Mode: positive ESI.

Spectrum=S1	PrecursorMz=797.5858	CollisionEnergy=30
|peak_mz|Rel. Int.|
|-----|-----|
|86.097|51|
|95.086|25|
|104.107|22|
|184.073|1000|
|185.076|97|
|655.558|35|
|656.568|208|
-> Ion formula C45H83NO8P+; adduct and structure open. The selected precursor is its M+1 isotope peak. Confidence 0.95. The spectrum may be mixed. RT 15.0 min.

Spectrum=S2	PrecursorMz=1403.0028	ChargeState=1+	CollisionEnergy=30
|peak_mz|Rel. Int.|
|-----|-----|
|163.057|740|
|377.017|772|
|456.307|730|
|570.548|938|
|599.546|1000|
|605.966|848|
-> Tentative composition C72H132N13O14+. This scan alone may not settle the call. Much of the strong signal is not assigned to this ion. RT 14.3 min.

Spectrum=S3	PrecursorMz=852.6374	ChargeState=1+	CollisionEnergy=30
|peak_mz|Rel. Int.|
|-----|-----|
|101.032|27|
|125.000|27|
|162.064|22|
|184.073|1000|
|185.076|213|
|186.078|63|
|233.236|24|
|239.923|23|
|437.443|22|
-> Tentative composition C49H89NO8P+. RT 14.6 min.

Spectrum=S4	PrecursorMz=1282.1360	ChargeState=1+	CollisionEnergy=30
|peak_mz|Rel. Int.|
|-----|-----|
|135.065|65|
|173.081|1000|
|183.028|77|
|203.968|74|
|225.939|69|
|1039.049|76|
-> By mass alone: 173.081 C8H13O4+, 135.065 C5H11O4+. Formula: undetermined. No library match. RT 14.4 min.

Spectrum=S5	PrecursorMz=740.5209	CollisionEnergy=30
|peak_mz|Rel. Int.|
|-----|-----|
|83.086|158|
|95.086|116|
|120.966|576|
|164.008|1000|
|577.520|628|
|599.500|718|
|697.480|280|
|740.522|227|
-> Likely formula C39H76NO8P ([M+Na]+, ion C39H76NNaO8P+). Confidence 0.87. RT 13.9 min.
Peaks: 740.522 precursor; 599.500 C37H68NaO4+ (C2H8NO4P lost); 164.008 C2H8NNaO4P+; 95.086 C7H11+; 83.086 C6H11+

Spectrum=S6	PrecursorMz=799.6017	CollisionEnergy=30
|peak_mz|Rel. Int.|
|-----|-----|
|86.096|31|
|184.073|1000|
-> Tentative composition C45H85NO8P+. The selected precursor is its M+1 isotope peak. Confidence 0.79. RT 14.3 min.

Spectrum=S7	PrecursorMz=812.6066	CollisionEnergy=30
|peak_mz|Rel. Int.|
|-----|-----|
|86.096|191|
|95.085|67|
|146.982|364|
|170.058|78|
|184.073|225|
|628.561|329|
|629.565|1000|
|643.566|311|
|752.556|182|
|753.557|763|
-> By mass alone: 95.085 C7H11+, 86.096 C5H12N+. Formula: undetermined. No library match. The spectrum may be mixed. RT 15.4 min.

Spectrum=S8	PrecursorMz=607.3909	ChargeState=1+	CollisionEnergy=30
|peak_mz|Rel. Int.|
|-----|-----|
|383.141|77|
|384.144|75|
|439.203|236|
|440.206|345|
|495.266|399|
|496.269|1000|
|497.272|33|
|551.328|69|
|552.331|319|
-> Tentative composition C38H56O4P+. This scan alone may not settle the call. RT 14.3 min.

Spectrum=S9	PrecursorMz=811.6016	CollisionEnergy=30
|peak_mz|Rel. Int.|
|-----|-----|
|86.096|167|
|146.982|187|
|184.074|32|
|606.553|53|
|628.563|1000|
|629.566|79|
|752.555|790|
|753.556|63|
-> Tentative composition C46H85NO8P+. The selected precursor is its M+1 isotope peak. The spectrum may be mixed. RT 15.3 min.

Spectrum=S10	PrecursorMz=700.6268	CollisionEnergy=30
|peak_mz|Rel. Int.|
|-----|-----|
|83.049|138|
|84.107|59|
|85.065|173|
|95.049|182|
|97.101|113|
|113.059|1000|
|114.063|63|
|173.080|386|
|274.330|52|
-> By mass alone: 173.080 C8H13O4+, 113.059 C6H9O2+, 97.101 C7H13+, 95.049 C6H7O+, 85.065 C5H9O+, 83.049 C5H7O+. Ranked ion formulas (unconfirmed): C42H86NO4S+ (81% of fragment height). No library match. RT 14.9 min.

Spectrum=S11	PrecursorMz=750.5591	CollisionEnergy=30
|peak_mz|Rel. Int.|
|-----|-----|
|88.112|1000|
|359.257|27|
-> By mass alone: 88.112 C5H14N+. Ranked ion formulas (unconfirmed): C47H77NO4P+ (86% of fragment height). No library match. RT 14.1 min.

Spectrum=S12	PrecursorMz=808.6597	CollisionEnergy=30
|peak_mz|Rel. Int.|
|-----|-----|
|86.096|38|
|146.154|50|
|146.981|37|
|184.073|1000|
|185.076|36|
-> Ion formula C44H92N2O8P+; adduct and structure open. Class: Glycerophospholipids. The selected precursor is its M+1 isotope peak. Confidence 0.98. RT 14.3 min.

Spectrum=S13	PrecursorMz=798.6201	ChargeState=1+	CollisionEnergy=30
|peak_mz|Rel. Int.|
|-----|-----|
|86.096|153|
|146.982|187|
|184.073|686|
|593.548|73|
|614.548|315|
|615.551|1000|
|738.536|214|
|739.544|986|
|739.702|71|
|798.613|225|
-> Mass differences fit C3H9N to 739.544. By mass alone: 86.096 C5H12N+. Formula: undetermined. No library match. RT 14.3 min.

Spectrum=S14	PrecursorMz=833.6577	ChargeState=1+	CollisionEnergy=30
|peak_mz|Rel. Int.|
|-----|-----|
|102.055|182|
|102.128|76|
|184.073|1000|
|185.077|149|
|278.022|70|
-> By mass alone: 102.128 C6H16N+, 102.055 C4H8NO2+. Formula: undetermined. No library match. RT 14.7 min.

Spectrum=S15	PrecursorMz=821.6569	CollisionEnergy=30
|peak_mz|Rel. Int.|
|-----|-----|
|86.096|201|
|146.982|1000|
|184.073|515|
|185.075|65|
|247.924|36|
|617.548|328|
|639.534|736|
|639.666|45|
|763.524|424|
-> Tentative composition C45H92N2O8P+. The selected precursor is its M+2 isotope peak. Confidence 0.58. RT 14.7 min.

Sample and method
Sample origin: Caenorhabditis elegans
Instrument: Thermo Orbitrap ID-X Tribrid
Material: whole worms (day 1 adults)
Genotype: wild type
Time: day 1 adult
Method: positive mode lipidomics, C18
Medium: NGM plates with OP50, 51 mM NaCl
Run details: sample source: C.Elegans tissue
Dataset: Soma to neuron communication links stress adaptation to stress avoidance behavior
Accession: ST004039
